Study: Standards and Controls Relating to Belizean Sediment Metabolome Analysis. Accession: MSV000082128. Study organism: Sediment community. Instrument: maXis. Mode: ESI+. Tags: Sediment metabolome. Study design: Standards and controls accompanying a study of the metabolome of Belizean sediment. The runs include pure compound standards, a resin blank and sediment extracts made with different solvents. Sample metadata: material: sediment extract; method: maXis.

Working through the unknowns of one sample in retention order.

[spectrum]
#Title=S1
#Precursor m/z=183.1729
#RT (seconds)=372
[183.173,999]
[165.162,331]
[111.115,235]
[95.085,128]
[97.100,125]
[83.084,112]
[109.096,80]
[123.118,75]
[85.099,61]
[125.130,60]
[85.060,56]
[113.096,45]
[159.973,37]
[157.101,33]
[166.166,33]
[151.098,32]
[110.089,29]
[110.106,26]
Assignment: Neutral losses: H2O to 165.162. Low-mass fragments fit 165.162 C12H21+, 113.096 C7H13O+, 97.100 C7H13+, 95.085 C7H11+.

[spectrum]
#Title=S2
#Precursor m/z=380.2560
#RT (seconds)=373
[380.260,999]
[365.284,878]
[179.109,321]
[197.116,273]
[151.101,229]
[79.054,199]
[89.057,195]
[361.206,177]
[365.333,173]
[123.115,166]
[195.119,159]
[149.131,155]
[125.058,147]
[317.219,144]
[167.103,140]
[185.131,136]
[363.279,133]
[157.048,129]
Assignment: Low-mass fragments fit 149.131 C11H17+, 79.054 C6H7+.

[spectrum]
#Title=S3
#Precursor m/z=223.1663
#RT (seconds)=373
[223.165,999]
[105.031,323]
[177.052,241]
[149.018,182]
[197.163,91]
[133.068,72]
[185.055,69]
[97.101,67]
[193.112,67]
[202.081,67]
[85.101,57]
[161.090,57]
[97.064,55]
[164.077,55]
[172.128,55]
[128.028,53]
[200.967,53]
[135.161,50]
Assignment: Best ion formula, uncertain: C12H24NaO2+. This ion alone may not settle the call.

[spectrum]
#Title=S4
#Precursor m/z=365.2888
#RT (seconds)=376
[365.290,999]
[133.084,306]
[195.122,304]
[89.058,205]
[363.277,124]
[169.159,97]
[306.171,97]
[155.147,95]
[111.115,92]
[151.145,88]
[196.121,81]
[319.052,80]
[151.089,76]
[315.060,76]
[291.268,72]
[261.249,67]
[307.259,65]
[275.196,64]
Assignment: Low-mass fragments fit 111.115 C8H15+, 89.058 C4H9O2+. Possible markers: 89.058 (polyethylene glycol unit).

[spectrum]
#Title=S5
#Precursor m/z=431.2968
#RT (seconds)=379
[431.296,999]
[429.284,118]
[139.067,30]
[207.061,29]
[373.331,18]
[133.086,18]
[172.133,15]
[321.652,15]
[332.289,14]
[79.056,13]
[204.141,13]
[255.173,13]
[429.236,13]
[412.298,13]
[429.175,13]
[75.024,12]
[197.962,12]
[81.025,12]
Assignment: Composition C21H44NaO7+; not identified further. This ion alone may not settle the call.

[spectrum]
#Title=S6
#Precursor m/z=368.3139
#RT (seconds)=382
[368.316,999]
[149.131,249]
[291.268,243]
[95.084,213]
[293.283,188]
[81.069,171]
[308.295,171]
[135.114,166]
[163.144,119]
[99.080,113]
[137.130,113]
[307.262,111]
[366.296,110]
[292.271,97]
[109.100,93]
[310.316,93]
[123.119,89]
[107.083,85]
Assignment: Low-mass fragments fit 149.131 C11H17+, 109.100 C8H13+, 99.080 C6H11O+, 81.069 C6H9+.

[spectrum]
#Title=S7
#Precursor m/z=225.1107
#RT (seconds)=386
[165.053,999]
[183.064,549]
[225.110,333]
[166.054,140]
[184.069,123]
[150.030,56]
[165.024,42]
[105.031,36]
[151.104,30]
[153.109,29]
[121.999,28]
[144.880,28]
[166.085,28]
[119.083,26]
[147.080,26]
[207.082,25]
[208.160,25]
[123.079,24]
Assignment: Neutral losses: C3H6 to 183.064. Ranked ion formulas (unconfirmed): C12H17O4+, score 0.28.

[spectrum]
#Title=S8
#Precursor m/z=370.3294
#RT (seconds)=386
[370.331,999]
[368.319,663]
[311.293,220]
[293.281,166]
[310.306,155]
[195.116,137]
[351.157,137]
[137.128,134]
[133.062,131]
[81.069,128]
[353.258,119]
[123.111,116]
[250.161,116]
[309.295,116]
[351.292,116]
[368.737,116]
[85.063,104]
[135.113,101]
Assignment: Best ion formula, uncertain: C22H44NO3+. A better scan would help confirm this.

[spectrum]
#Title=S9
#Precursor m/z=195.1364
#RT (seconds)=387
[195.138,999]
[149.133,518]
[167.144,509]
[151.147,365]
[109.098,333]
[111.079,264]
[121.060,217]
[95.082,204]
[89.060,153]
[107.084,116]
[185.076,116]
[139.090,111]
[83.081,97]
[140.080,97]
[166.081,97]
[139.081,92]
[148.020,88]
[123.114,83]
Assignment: Neutral losses: CO2 to 151.147. Low-mass fragments fit 151.147 C11H19+, 140.080 C6H10N3O+, 107.084 C8H11+, 89.060 C4H9O2+. Possible markers: 89.060 (polyethylene glycol unit).

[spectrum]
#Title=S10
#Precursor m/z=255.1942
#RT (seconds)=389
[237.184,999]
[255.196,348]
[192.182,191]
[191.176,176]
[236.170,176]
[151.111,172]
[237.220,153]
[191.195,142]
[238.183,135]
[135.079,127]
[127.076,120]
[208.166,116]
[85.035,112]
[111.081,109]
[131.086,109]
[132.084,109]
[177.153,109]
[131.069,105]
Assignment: Best ion formula, uncertain: C15H27O3+.

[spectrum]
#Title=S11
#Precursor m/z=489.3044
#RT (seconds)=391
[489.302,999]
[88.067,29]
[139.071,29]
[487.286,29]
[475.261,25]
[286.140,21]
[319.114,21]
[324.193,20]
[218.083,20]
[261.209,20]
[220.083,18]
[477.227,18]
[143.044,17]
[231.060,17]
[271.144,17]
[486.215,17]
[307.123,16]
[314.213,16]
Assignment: Best ion formula, uncertain: C23H46NaO9+. This ion alone may not settle the call.

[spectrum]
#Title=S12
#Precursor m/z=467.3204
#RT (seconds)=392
[101.059,999] [C5H9O2+]
[217.143,184] [C11H21O4+]
[102.061,159]
[159.100,118] [C8H15O3+]
[467.317,108] [precursor]
[117.090,96] [C6H13O2+]
[177.112,96] [C8H17O4+]
[183.178,74]
[233.169,71]
[465.205,68]
[147.045,66]
[435.315,61]
[245.090,59]
[143.160,57]
[391.273,56]
[251.191,54]
[255.029,54]
[363.224,54]
Assignment: Best ion formula, uncertain: C23H47O9+. Estimated probability 0.90.

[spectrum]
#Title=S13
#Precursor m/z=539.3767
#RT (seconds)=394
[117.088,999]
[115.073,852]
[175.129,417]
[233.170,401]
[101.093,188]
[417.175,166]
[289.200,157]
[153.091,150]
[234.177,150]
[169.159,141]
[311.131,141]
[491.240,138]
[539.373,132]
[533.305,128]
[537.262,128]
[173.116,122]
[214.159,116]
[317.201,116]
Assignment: Best ion formula, uncertain: C27H55O10+. Some main peaks are unassigned, so the spectrum may be mixed.

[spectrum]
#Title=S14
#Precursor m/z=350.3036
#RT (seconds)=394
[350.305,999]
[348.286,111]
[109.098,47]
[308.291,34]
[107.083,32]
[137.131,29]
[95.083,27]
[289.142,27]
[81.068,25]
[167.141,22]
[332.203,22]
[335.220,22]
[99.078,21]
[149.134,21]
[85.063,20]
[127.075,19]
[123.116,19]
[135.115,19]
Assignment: Neutral losses: C2H2O to 308.291. Low-mass fragments fit 137.131 C10H17+, 123.116 C9H15+.

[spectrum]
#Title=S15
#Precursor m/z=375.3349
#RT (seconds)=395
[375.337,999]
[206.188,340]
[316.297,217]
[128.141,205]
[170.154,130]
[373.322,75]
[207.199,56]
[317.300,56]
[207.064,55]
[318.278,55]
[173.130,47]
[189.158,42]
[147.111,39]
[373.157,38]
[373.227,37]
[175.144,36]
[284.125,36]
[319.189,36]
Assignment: Low-mass fragments fit 147.111 C6H15N2O2+.
